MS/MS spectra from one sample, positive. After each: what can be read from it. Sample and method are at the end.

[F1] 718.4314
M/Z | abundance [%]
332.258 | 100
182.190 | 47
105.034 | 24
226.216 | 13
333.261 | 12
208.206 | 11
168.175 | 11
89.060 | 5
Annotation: Low-mass fragments fit 168.175 C11H22N+, 89.060 C4H9O2+. Tentative formulas, best first: C43H60NO8+ 0.39. It comes off at 12.2 min.

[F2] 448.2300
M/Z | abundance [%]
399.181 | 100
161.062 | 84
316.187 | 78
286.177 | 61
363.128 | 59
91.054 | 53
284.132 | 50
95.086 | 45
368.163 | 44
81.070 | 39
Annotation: Precursor loses C5H8O4 to 316.187, C6H10O5 to 286.177. Low-mass fragments fit 95.086 C7H11+, 91.054 C7H7+, 81.070 C6H9+. It comes off at 12.6 min.

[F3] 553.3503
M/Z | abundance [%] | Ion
553.350 | 100 | C32H50NaO6+ precursor
493.330 | 10 | C30H46NaO4+ loss of C2H4O2
227.201 | 6 | C14H27O2+
493.259 | 3 | 
494.334 | 2 | 
101.071 | 1 | 
121.065 | 1 | C8H9O+
89.060 | 1 | 
336.802 | 1 | 
322.928 | 1 | 
Annotation: Best ion formula, uncertain: C32H50NaO6+. It comes off at 12.5 min.
Candidates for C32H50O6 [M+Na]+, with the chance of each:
CC(=O)OC1CC2C(C)(C(=O)O)C(O)CCC23CC32CCC3(C)C(C(C)CC=CC(C)(C)O)CCC3(C)C12 0.13
CC(=O)OC1CC(C)C2=C3CC(O)C4C5(C)CCC(=O)C(C)(C)C5CCC4(C)C3(C)CC2OC1C(C)(C)O 0.07
other 0.80

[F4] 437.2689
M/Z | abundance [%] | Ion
231.102 | 100 | C14H15O3+
177.055 | 43 | C10H9O3+
337.199 | 39 | 
319.195 | 39 | 
337.173 | 38 | 
437.267 | 36 | C28H37O4+ precursor
163.039 | 32 | C9H7O3+
69.070 | 32 | C5H9+
95.085 | 24 | C7H11+
133.101 | 22 | C10H13+
Annotation: Best ion formula, uncertain: C28H37O4+. It comes off at 12.5 min.

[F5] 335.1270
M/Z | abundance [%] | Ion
335.127 | 100 | C21H19O4+ precursor
231.065 | 12 | C13H11O4+ loss of C8H8
305.080 | 12 | C19H13O4+ loss of C2H6
249.076 | 3 | 
293.164 | 3 | 
180.102 | 2 | 
237.220 | 2 | 
293.116 | 2 | C19H17O3+ loss of C2H2O
72.081 | 2 | 
121.065 | 2 | C8H9O+
Annotation: Best ion formula, uncertain: C21H19O4+. It comes off at 12.0 min.

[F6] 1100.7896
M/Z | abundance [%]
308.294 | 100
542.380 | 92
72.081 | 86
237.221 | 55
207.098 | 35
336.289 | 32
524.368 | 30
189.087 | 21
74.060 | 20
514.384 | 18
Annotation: Low-mass fragments fit 74.060 C3H8NO+, 72.081 C4H10N+. It comes off at 12.0 min.

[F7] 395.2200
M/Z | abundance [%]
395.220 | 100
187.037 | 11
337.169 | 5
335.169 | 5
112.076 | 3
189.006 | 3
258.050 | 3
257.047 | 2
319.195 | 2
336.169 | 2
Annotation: Unassigned. It comes off at 12.5 min.

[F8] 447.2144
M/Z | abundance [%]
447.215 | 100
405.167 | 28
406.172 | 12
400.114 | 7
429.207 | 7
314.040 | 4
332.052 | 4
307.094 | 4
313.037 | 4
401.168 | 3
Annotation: Precursor loses C3H6 to 405.167. Tentative formulas, best first: C23H31N2O7+ 0.26. It comes off at 12.4 min.

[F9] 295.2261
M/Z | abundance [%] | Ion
277.216 | 100 | C18H29O2+ loss of H2O
151.112 | 47 | C10H15O+ loss of C8H16O2
93.070 | 44 | C7H9+
81.070 | 31 | C6H9+
69.070 | 29 | C5H9+
107.086 | 28 | C8H11+ loss of C10H20O3
95.049 | 28 | C6H7O+
67.055 | 27 | C5H7+
79.054 | 25 | C6H7+
161.133 | 25 | C12H17+ loss of C6H14O3
Annotation: A weak lead: FA 18:3;O, C18H30O3, [M+H]+. It comes off at 12.6 min.

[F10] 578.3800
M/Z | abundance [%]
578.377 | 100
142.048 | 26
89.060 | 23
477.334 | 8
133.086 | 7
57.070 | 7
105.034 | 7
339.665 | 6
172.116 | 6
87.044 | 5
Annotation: Low-mass fragments fit 89.060 C4H9O2+, 87.044 C4H7O2+, 57.070 C4H9+. It comes off at 12.2 min.

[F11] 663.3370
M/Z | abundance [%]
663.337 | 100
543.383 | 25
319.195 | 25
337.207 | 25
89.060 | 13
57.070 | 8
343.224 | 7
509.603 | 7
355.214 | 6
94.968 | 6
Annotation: Low-mass fragments fit 89.060 C4H9O2+, 57.070 C4H9+. It comes off at 12.5 min.

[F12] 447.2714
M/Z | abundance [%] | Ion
331.188 | 100 | C18H28NaO4+ loss of C6H12O2
185.132 | 37 | C14H17+
447.270 | 21 | C24H40NaO6+ precursor
343.048 | 20 | 
361.060 | 20 | 
359.047 | 12 | 
332.191 | 10 | 
313.175 | 10 | 
215.143 | 7 | C15H19O+
429.207 | 6 | 
Annotation: Best ion formula, uncertain: C24H40NaO6+. It comes off at 12.3 min.

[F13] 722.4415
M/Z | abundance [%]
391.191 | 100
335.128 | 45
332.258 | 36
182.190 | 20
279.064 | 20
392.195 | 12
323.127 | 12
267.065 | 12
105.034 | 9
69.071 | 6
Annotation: Low-mass fragments fit 69.071 C5H9+. It comes off at 12.1 min.

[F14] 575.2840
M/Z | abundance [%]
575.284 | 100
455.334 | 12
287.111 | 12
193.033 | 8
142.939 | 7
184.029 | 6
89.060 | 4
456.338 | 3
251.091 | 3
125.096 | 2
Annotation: Low-mass fragments fit 89.060 C4H9O2+. It comes off at 12.3 min.

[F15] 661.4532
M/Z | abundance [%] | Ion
89.060 | 100 | C4H9O2+
133.086 | 56 | C6H13O3+
71.086 | 28 | C5H11+
85.101 | 21 | C6H13+
247.206 | 19 | C17H27O+
291.232 | 19 | C19H31O2+
87.044 | 17 | C4H7O2+
57.070 | 16 | C4H9+
121.065 | 14 | C8H9O+
131.070 | 6 | C6H11O3+
Annotation: Tentatively CCCCCCCCCc1ccc(OCCOCCOCCOCCOCCOCCOCCOCCOCCOCCO)cc1 or a related isomer (C35H64O11, [M+H]+). Class: Phenol ethers. It comes off at 12.9 min.
Candidates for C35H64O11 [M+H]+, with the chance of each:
CCCCCCCCCc1ccc(OCCOCCOCCOCCOCCOCCOCCOCCOCCOCCO)cc1 0.33
CC(C)CC(C)CC(C)c1ccc(OCCOCCOCCOCCOCCOCCOCCOCCOCCOCCO)cc1 0.08
CC(C)C(C)CC(C)(C)c1ccc(OCCOCCOCCOCCOCCOCCOCCOCCOCCOCCO)cc1 0.06
CCCCCCC(C)(C)c1ccc(OCCOCCOCCOCCOCCOCCOCCOCCOCCOCCO)cc1 0.04
CCCCCCCCCc1ccccc1OCCOCCOCCOCCOCCOCCOCCOCCOCCOCCO 0.03
other 0.46

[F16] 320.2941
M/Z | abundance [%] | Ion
320.294 | 100 | C21H38NO+ precursor
233.117 | 82 | 
86.096 | 66 | C5H12N+
112.076 | 38 | C6H10NO+
199.017 | 19 | 
303.196 | 10 | 
69.070 | 9 | C5H9+
251.129 | 8 | 
109.101 | 7 | C8H13+
84.081 | 7 | C5H10N+
Annotation: Best ion formula, uncertain: C21H38NO+. It comes off at 12.9 min.

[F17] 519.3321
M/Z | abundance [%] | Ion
167.070 | 100 | C9H11O3+
195.065 | 58 | C10H11O4+
121.065 | 31 | C8H9O+
211.060 | 31 | C10H11O5+
109.101 | 30 | C8H13+
81.070 | 27 | C6H9+
213.076 | 23 | C10H13O5+
123.081 | 22 | C8H11O+
95.086 | 22 | C7H11+
289.252 | 22 | C20H33O+
Annotation: Best ion formula, uncertain: C30H47O7+. It comes off at 11.9 min.
Candidates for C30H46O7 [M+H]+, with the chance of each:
Cucurbitacin F, CC(C)(O)C=CC(=O)C(C)(O)C1C(O)CC2(C)C3CC=C4C(CC(O)C(O)C4(C)C)C3(C)C(=O)CC12C 0.27
other 0.73

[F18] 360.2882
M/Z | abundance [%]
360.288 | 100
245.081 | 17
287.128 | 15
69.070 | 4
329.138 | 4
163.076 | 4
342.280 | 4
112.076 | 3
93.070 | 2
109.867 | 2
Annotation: Low-mass fragments fit 112.076 C6H10NO+, 93.070 C7H9+, 69.070 C5H9+. It comes off at 12.9 min.

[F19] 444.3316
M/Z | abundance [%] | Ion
315.180 | 100 | C16H27O6+ from *c1ccc(OCCOCCOCCOCCOCCO)cc1
89.060 | 94 | 
121.065 | 78 | C8H9O+
133.086 | 58 | 
57.070 | 56 | C4H9+ from *C(C)(C)C
165.091 | 49 | C10H13O2+
277.215 | 24 | 
427.304 | 21 | C24H43O6+ loss of NH3
209.117 | 16 | C12H17O3+
177.091 | 14 | C11H13O2+
Annotation: Likely CC(C)(C)CC(C)(C)c1ccc(OCCOCCOCCOCCOCCO)cc1 (C24H42O6, [M+NH4]+). Class: Benzene and substituted derivatives. It comes off at 11.9 min.
Candidates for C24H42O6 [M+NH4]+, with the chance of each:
CC(C)(C)CC(C)(C)c1ccc(OCCOCCOCCOCCOCCO)cc1 0.76
other 0.24

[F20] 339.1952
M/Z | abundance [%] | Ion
311.200 | 100 | C21H27O2+ loss of CO
121.028 | 54 | C7H5O2+
271.060 | 17 | 
312.203 | 14 | 
339.194 | 14 | C22H27O3+ precursor
297.184 | 8 | C20H25O2+ loss of C2H2O
149.023 | 5 | C8H5O3+ loss of C14H22
Annotation: Best ion formula, uncertain: C22H27O3+. It comes off at 12.3 min.

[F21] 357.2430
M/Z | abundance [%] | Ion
357.242 | 100 | C23H33O3+ precursor
99.081 | 45 | C6H11O+
71.086 | 45 | C5H11+
301.178 | 32 | C19H25O3+ loss of C4H8
93.070 | 31 | C7H9+
135.117 | 29 | C10H15+
81.070 | 29 | C6H9+
177.091 | 29 | C11H13O2+ loss of C12H20O
109.101 | 20 | C8H13+
235.133 | 19 | C14H19O3+ loss of C9H14
Annotation: Best ion formula, uncertain: C23H33O3+. It comes off at 12.9 min.

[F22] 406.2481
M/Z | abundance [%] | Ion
406.249 | 100 | C25H32N3O2+ precursor
151.075 | 65 | C9H11O2+
264.175 | 47 | C19H22N+ loss of C6H10N2O2
279.198 | 36 | C20H25N+•
270.124 | 35 | C15H16N3O2+ loss of C10H16
199.016 | 29 | 
389.233 | 27 | 
181.086 | 22 | 
69.070 | 17 | C5H9+
201.013 | 16 | 
Annotation: Ion C25H32N3O2+, likely [M+H]+ of C25H31N3O2; structure open. A better scan would help confirm this. It comes off at 12.8 min.

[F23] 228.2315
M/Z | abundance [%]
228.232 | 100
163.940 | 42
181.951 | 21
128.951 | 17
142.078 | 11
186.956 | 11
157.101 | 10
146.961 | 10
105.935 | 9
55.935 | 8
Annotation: Reads as inorganic or metal-containing ion. It comes off at 13.1 min.

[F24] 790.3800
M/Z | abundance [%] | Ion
387.180 | 100 | C22H27O6+
388.184 | 12 | 
325.143 | 10 | C20H21O4+
287.090 | 7 | C16H15O5+
227.070 | 6 | C14H11O3+
317.102 | 6 | C17H17O6+
285.075 | 5 | C16H13O5+
357.170 | 5 | C21H25O5+
286.081 | 4 | 
Annotation: Tentatively (+)Gomisin-M2, COc1cc2c(c(OC)c1OC)-c1c(cc3c(c1O)OCO3)CC(C)C(C)C2 or a related isomer (C22H26O6, [2M+NH4]+). Class: Tannins. This ion alone may not settle the call. It comes off at 12.2 min.

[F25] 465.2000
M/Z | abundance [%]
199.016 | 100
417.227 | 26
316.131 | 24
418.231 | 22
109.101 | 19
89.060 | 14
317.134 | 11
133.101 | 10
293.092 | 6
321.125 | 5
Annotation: Low-mass fragments fit 133.101 C10H13+, 109.101 C8H13+, 89.060 C4H9O2+. It comes off at 13.0 min.

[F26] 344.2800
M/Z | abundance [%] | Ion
165.127 | 100 | C11H17O+ loss of C8H21NO3
147.117 | 95 | C11H15+ loss of C8H23NO4
105.034 | 49 | C7H5O+
197.154 | 44 | C12H21O2+ loss of C7H17NO2
277.216 | 42 | C18H29O2+ loss of CH9NO2
81.070 | 41 | C6H9+
99.080 | 34 | C6H11O+
163.075 | 25 | C10H11O2+ loss of C9H27NO2
71.086 | 24 | C5H11+
123.117 | 23 | C9H15+
Annotation: Best ion formula, uncertain: C19H38NO4+. It comes off at 12.2 min.

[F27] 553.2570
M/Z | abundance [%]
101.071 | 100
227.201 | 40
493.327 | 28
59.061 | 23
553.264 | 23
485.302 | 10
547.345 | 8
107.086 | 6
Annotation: Ion formula C30H42KO7+; adduct and structure open. This ion alone may not settle the call. It comes off at 12.5 min.

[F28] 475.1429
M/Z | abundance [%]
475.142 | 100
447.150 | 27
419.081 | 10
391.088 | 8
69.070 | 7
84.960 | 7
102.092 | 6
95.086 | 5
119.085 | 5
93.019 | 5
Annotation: Precursor loses CO to 447.150, C4H8 to 419.081. Low-mass fragments fit 119.085 C9H11+, 102.092 C5H12NO+, 95.086 C7H11+, 69.070 C5H9+. It comes off at 12.1 min.

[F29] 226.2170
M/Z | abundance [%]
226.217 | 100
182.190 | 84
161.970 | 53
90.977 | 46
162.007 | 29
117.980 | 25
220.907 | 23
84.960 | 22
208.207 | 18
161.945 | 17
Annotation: Best ion formula, uncertain: C14H28NO+. Much of the strong signal is not assigned to this ion. It comes off at 12.2 min.

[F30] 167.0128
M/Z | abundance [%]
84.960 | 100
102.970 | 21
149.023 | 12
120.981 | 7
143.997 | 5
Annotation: Reads as inorganic or metal-containing ion. It comes off at 12.7 min.

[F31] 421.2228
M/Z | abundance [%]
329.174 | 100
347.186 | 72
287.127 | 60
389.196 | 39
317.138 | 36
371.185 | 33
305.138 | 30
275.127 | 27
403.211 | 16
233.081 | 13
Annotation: Precursor loses H2O to 403.211, CH4O to 389.196. It comes off at 12.4 min.

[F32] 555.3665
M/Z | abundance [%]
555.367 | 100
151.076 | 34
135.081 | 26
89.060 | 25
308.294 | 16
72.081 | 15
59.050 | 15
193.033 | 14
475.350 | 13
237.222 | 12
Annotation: Low-mass fragments fit 135.081 C9H11O+, 89.060 C4H9O2+, 72.081 C4H10N+, 59.050 C3H7O+. It comes off at 12.3 min.

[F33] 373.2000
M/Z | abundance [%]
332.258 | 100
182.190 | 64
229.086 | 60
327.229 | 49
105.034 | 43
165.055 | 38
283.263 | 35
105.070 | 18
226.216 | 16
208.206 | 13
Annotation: Best ion formula, uncertain: C22H29O5+. Much of the strong signal is not assigned to this ion. It comes off at 12.2 min.

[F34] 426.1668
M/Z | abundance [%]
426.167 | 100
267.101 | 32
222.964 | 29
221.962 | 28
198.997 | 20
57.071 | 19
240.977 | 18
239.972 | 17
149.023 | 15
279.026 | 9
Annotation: Best ion formula, uncertain: C25H25NNaO4+. This ion alone may not settle the call. It comes off at 12.7 min.

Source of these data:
Instrument: Q-Exactive plus
This injection: dose: concentration level 1; run type: standard; method: MS1 resolution 17K, TOP8; material: NIH standard mixture
Data set: MassFuser evaluation - NIH and NIST datasets
Accession: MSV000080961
